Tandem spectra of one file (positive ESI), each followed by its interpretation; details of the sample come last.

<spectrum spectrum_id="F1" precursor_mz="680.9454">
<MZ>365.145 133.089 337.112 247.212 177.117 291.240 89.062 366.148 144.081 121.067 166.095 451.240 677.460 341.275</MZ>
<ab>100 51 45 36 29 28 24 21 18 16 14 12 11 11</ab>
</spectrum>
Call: Small ions: 89.062 C4H9O2+. Commonly read as 89.062 (polyethylene glycol unit), though other structures fit. No confident formula. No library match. Retention time: 419 s.

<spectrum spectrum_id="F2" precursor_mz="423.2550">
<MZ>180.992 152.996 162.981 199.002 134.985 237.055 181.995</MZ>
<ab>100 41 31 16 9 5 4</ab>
<ann>"C4H6O6P+" "C3H6O5P+" "C4H4O5P+" "" "C3H4O4P+" "C8H14O6P+" ""</ann>
</spectrum>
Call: [M+H]+ of C20H39O7P; best candidate, uncertain: dibutyl 2-dibutoxyphosphorylbutanedioate, CCCCOC(=O)CC(C(=O)OCCCC)P(=O)(OCCCC)OCCCC. A better scan would help confirm this. (p = 0.50). Retention time: 447 s.
Possible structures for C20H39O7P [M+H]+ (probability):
  dibutyl 2-dibutoxyphosphorylbutanedioate, CCCCOC(=O)CC(C(=O)OCCCC)P(=O)(OCCCC)OCCCC (0.50)
  none of these (0.50)

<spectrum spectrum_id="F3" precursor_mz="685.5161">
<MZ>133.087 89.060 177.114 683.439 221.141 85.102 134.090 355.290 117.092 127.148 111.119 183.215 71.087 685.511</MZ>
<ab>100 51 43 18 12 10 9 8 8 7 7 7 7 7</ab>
<ann>"C6H13O3+" "C4H9O2+" "C8H17O4+" "" "C10H21O5+" "C6H13+" "" "" "C6H13O2+" "C9H19+" "C8H15+" "" "C5H11+" "C35H73O12+ precursor"</ann>
</spectrum>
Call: Likely formula C35H72O12 ([M+H]+, ion C35H73O12+). (p = 0.89). Retention time: 437 s.
Possible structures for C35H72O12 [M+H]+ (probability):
  CCCCCCCCCCCCCOCCOCCOCCOCCOCCOCCOCCOCCOCCOCCOCCO (0.42)
  CC(C)CCCCCCCCCCOCCOCCOCCOCCOCCOCCOCCOCCOCCOCCOCCO (0.05)
  none of these (0.53)

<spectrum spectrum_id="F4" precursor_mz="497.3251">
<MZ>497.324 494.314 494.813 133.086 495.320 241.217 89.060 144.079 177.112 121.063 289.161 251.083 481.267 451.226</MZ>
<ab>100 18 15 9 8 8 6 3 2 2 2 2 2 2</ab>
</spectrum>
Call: Small ions: 89.060 C4H9O2+. Commonly read as 89.060 (polyethylene glycol unit), though other structures fit. No confident formula. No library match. Retention time: 428 s.

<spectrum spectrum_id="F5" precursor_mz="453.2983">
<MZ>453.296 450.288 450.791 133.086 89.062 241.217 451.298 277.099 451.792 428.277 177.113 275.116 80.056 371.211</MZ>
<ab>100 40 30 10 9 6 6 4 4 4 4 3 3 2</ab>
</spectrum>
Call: Best ion formula, uncertain: C27H42NaO4+. This ion alone may not settle the call. Retention time: 430 s.

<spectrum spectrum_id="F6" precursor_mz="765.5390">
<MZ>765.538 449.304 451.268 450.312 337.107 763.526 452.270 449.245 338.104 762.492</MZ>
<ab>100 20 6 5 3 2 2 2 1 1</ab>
<ann>"C42H79NaO8P+ precursor" "" "" "" "" "" "" "C23H39NaO5P+" "" ""</ann>
</spectrum>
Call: Best ion formula, uncertain: C42H79NaO8P+. This ion alone may not settle the call. (p = 0.80). Retention time: 477 s.

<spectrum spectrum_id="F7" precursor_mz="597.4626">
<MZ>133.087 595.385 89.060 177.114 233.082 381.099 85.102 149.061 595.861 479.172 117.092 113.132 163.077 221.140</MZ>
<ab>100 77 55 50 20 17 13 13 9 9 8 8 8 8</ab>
<ann>"C6H13O3+" "" "C4H9O2+" "C8H17O4+" "" "" "C6H13+" "C9H9O2+" "" "" "C6H13O2+" "C8H17+" "C10H11O2+" "C10H21O5+"</ann>
</spectrum>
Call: Likely formula C31H64O10 ([M+H]+, ion C31H65O10+). A better scan would help confirm this. (p = 0.76). Retention time: 436 s.
Possible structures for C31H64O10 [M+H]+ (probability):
  CCCCCCCCCCCCCOCCOCCOCCOCCOCCOCCOCCOCCOCCO (0.19)
  CC(C)CCCCCCCCCCOCCOCCOCCOCCOCCOCCOCCOCCOCCO (0.03)
  none of these (0.78)

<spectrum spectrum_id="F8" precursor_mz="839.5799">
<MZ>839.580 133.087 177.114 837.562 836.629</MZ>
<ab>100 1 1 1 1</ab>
<ann>"C41H84NaO15+ precursor" "C6H13O3+" "C8H17O4+" "" ""</ann>
</spectrum>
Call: Best ion formula, uncertain: C41H84NaO15+. A better scan would help confirm this. (p = 0.68). Retention time: 441 s.
Possible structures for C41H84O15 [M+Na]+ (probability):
  CCCCCCCCCCCCCOCCOCCOCCOCCOCCOCCOCCOCCOCCOCCOCCOCCOCCOCCO (0.29)
  CC(C)CCCCCCCCCCOCCOCCOCCOCCOCCOCCOCCOCCOCCOCCOCCOCCOCCOCCO (0.03)
  none of these (0.68)

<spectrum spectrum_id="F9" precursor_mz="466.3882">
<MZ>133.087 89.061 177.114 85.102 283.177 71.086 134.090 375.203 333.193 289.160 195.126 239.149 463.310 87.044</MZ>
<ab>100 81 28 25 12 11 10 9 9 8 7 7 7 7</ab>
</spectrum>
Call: Small ions: 89.061 C4H9O2+, 87.044 C4H7O2+, 85.102 C6H13+, 71.086 C5H11+. Commonly read as 89.061 (polyethylene glycol unit), though other structures fit. No confident formula. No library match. Retention time: 441 s.

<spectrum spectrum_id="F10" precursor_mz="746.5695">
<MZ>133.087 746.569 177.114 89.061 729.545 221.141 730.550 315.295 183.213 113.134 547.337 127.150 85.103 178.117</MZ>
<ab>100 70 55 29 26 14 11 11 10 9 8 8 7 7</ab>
<ann>"C6H13O3+" "C37H80NO13+ precursor" "C8H17O4+" "C4H9O2+" "C37H77O13+ loss of NH3" "C10H21O5+" "" "" "C13H27+" "C8H17+" "C24H51O13+" "C9H19+" "C6H13+" ""</ann>
</spectrum>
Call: [M+NH4]+ of C37H76O13; a weak lead is CCCCCCCCCCCCCOCCOCCOCCOCCOCCOCCOCCOCCOCCOCCOCCOCCO or something close to it. A better scan would help confirm this. (p = 0.50). Retention time: 439 s.
Possible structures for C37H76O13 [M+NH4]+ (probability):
  CCCCCCCCCCCCCOCCOCCOCCOCCOCCOCCOCCOCCOCCOCCOCCOCCO (0.36)
  none of these (0.64)

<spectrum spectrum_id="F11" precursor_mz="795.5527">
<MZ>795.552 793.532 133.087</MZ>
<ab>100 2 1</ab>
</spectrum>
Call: Best ion formula, uncertain: C39H80NaO14+. This ion alone may not settle the call. Retention time: 432 s.

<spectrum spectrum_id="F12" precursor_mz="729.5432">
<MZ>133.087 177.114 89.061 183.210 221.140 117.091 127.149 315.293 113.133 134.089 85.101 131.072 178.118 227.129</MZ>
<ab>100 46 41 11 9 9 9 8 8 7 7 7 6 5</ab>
<ann>"C6H13O3+" "C8H17O4+" "C4H9O2+" "C13H27+" "C10H21O5+" "C6H13O2+" "C9H19+" "C19H39O3+" "C8H17+" "" "C6H13+" "C6H11O3+" "" "C12H19O4+"</ann>
</spectrum>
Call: Best ion formula, uncertain: C37H77O13+. This ion alone may not settle the call. (p = 0.80). Retention time: 440 s.

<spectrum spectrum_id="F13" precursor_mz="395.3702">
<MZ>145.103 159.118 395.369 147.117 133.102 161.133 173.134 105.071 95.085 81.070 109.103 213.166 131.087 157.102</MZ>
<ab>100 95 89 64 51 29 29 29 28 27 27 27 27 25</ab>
<ann>"C11H13+" "C12H15+" "C29H47+ precursor" "C11H15+" "C10H13+" "C12H17+" "C13H17+" "C8H9+" "C7H11+" "C6H9+" "C8H13+" "C16H21+" "C10H11+" "C12H13+"</ann>
</spectrum>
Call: Best ion formula, uncertain: C29H47+. (p = 0.88). Retention time: 472 s.
Possible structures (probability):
  Ikshusterol, CCC(CCC(C)C1CCC2C3C(O)C=C4CC(O)CCC4(C)C3CCC12C)C(C)C as [M+H-2H2O]+ (0.19)
  Stigmast-4-ene-3,6-diol, CCC(CCC(C)C1CCC2C3CC(O)C4=CC(O)CCC4(C)C3CCC12C)C(C)C as [M+H-2H2O]+ (0.04)
  CCC(CCC(C)C1CCC2C3C=CC4=CC=CCC4(C)C3CCC12C)C(C)C as [M+H]+ (0.04)
  none of these (0.73)

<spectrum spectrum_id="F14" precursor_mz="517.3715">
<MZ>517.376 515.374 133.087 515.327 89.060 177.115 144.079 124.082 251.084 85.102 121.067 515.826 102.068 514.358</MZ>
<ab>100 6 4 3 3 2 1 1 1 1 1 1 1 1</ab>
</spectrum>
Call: Best ion formula, uncertain: C26H54NaO8+. A better scan would help confirm this. Retention time: 429 s.

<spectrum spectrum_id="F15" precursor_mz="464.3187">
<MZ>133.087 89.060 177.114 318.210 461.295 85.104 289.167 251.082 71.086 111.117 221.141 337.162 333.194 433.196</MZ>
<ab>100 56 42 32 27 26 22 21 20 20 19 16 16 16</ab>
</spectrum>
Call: Small ions: 111.117 C8H15+, 89.060 C4H9O2+, 71.086 C5H11+. Commonly read as 89.060 (polyethylene glycol unit), though other structures fit. No confident formula. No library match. Retention time: 433 s.

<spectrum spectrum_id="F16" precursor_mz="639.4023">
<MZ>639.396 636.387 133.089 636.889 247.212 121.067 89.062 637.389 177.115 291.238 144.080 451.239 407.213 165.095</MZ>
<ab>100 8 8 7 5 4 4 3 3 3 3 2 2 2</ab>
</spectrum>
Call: Small ions: 89.062 C4H9O2+. Commonly read as 89.062 (polyethylene glycol unit), though other structures fit. No confident formula. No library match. Retention time: 420 s.

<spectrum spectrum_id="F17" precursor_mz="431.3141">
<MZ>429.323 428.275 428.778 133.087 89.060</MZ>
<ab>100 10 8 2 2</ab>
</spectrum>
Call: Best ion formula, uncertain: C25H44NaO4+. This ion alone may not settle the call. Some main peaks are unassigned, so the spectrum may be mixed. Retention time: 440 s.

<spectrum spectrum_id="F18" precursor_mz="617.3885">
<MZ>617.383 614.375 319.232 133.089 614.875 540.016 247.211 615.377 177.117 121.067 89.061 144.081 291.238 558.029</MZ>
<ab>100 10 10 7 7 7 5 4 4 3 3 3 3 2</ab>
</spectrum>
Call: Small ions: 89.061 C4H9O2+. Commonly read as 89.061 (polyethylene glycol unit), though other structures fit. No confident formula. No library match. Retention time: 420 s.

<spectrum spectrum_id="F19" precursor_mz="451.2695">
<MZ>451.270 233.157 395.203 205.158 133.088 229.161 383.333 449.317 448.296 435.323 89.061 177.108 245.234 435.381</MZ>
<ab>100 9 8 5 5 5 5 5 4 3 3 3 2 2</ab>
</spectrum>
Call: Best ion formula, uncertain: C23H40NaO7+. This ion alone may not settle the call. Retention time: 471 s.

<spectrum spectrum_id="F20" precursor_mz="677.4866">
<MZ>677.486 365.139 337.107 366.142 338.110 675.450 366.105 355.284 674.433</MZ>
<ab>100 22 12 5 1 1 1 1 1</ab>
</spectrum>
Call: Best ion formula, uncertain: C34H70NaO11+. This ion alone may not settle the call. Retention time: 463 s.

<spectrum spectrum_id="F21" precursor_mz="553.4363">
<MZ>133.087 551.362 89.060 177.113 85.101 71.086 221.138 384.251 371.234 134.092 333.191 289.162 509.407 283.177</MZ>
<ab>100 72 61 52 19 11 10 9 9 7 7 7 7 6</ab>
<ann>"C6H13O3+" "" "C4H9O2+" "C8H17O4+" "C6H13+" "C5H11+" "C10H21O5+" "" "" "" "" "" "C27H57O8+ loss of C2H4O" "C12H27O7+"</ann>
</spectrum>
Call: Likely formula C29H60O9 ([M+H]+, ion C29H61O9+). A better scan would help confirm this. (p = 0.87). Retention time: 436 s.
Possible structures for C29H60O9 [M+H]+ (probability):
  CCCCCCCCCCCCCOCCOCCOCCOCCOCCOCCOCCOCCO (0.19)
  none of these (0.81)

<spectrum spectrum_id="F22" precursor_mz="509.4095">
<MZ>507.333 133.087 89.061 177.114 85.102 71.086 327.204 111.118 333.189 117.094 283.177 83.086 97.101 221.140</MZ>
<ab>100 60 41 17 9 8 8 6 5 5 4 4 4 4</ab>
<ann>"" "" "" "" "C6H13+" "C5H11+" "C14H31O8+" "C8H15+" "" "" "C12H27O7+" "C6H11+" "C7H13+" ""</ann>
</spectrum>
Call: Best ion formula, uncertain: C27H57O8+. (p = 0.52). Retention time: 436 s.
Possible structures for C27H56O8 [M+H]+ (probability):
  CCCCCCCCCCCCCOCCOCCOCCOCCOCCOCCOCCO (0.21)
  CC(C)CCCCCCCCCCOCCOCCOCCOCCOCCOCCOCCO (0.04)
  none of these (0.75)

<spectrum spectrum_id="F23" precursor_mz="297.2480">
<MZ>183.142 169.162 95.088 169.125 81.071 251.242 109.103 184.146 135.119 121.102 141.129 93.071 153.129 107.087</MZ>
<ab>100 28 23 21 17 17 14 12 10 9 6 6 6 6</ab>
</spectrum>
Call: Losses from the precursor: CH2O2 to 251.242. Small ions: 95.088 C7H11+, 93.071 C7H9+, 81.071 C6H9+. No confident formula. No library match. Retention time: 423 s.

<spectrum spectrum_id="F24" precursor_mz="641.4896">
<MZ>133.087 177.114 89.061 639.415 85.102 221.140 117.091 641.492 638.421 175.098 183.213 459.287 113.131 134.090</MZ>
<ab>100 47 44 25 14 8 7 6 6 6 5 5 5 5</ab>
<ann>"C6H13O3+" "C8H17O4+" "C4H9O2+" "" "C6H13+" "C10H21O5+" "C6H13O2+" "" "" "C8H15O4+" "C13H27+" "" "C8H17+" ""</ann>
</spectrum>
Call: Likely formula C33H68O11 ([M+H]+, ion C33H69O11+). A better scan would help confirm this. (p = 0.85). Retention time: 437 s.
Possible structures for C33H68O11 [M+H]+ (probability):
  C13-Alcohol-10-ethoxylate, CCCCCCCCCCCCCOCCOCCOCCOCCOCCOCCOCCOCCOCCOCCO (0.27)
  none of these (0.73)

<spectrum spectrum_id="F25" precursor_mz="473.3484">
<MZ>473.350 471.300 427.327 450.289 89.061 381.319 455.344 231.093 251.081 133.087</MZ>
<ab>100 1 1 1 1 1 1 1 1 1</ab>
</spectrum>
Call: Best ion formula, uncertain: C26H49O7+. A better scan would help confirm this. Retention time: 427 s.

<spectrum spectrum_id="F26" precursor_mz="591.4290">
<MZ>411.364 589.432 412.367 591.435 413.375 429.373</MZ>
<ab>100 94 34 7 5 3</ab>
<ann>"C29H47O+" "" "" "" "C29H49O+" ""</ann>
</spectrum>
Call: Best ion formula, uncertain: C35H59O7+. Likely class: Steroids and steroid derivatives. (p = 0.72). Retention time: 479 s.
Possible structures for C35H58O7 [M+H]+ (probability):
  CCC(CCC(C)C1CCC2C3C(=O)C=C4CC(OC5OC(CO)C(O)C(O)C5O)CCC4(C)C3CCC12C)C(C)C (0.29)
  none of these (0.71)

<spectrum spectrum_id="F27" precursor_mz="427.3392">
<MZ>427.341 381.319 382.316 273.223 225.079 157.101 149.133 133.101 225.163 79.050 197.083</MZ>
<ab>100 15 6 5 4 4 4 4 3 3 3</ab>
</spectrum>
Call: Losses from the precursor: CH3NO to 382.316. Small ions: 149.133 C11H17+. No confident formula. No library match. Retention time: 478 s.

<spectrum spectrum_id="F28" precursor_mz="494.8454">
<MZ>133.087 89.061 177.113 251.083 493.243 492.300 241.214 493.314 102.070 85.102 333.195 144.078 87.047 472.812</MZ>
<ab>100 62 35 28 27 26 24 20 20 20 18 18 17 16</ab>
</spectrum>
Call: Small ions: 89.061 C4H9O2+, 85.102 C6H13+. Commonly read as 89.061 (polyethylene glycol unit), though other structures fit. No confident formula. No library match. Retention time: 432 s.

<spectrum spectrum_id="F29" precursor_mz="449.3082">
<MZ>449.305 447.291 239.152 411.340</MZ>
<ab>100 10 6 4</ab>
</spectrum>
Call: Best ion formula, uncertain: C28H42NaO3+. This ion alone may not settle the call. Retention time: 480 s.

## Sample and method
Organism or sample type: Homo sapiens
Acquired on: maXis
Study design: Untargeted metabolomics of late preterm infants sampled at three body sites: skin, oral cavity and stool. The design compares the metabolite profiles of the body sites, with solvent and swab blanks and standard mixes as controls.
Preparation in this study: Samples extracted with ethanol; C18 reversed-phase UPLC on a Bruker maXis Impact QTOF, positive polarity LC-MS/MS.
Clinical group: healthy late preterm infant
Material: skin swab
Method: C18 RP-UPLC maXis Impact positive mode
